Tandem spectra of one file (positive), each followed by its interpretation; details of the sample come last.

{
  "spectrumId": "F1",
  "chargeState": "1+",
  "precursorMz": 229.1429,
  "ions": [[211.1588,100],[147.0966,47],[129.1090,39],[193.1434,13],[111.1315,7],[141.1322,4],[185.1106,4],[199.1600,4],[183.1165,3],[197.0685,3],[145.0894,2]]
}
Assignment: Best ion formula, uncertain: C12H21O4+. A better scan would help confirm this. Much of the strong signal is not assigned to this ion. Elutes at 8.4 min.

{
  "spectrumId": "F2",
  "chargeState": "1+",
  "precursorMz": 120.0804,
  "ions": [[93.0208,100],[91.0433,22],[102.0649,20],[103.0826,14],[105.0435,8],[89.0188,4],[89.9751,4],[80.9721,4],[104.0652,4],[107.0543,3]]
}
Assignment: Best ion formula, uncertain: C8H10N+. A better scan would help confirm this. Much of the strong signal is not assigned to this ion. Elutes at 8.4 min.

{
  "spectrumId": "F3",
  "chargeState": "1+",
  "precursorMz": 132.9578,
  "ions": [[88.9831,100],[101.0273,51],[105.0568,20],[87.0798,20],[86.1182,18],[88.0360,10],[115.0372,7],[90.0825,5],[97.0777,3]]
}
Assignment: Likely inorganic or metal-containing ion. A better scan would help confirm this. Elutes at 8.4 min.

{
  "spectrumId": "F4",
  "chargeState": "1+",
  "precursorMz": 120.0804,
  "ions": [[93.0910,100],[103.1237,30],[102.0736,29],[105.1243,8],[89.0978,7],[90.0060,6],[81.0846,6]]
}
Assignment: Best ion formula, uncertain: C8H10N+. A better scan would help confirm this. Much of the strong signal is not assigned to this ion. Elutes at 8.4 min.

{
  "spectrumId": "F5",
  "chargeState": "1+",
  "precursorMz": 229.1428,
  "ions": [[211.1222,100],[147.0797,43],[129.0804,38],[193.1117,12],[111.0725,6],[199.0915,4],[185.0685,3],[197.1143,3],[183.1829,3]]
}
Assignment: Best ion formula, uncertain: C12H21O4+. A better scan would help confirm this. Much of the strong signal is not assigned to this ion. Elutes at 8.3 min.

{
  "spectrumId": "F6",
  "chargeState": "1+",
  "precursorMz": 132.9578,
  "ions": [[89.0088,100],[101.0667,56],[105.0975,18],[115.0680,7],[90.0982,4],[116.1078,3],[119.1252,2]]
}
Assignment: Likely inorganic or metal-containing ion. A better scan would help confirm this. Elutes at 8.4 min.

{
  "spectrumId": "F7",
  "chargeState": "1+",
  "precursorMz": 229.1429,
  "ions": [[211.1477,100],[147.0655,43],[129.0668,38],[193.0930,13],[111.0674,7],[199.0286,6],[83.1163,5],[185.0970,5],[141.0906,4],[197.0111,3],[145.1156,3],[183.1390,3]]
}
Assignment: The ion is C12H21O4+. A better scan would help confirm this. Much of the strong signal is not assigned to this ion. Elutes at 8.4 min.

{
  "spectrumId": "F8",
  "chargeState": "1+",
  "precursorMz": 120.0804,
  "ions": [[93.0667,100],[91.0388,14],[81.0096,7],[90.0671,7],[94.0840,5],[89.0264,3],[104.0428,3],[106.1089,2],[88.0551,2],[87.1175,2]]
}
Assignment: Best ion formula, uncertain: C8H10N+. A better scan would help confirm this. Much of the strong signal is not assigned to this ion. Elutes at 8.3 min.

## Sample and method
Organism or sample type: Homo sapiens
MS platform: LTQ Orbitrap Velos (Thermo Scientific)
Material: maternal plasma
Data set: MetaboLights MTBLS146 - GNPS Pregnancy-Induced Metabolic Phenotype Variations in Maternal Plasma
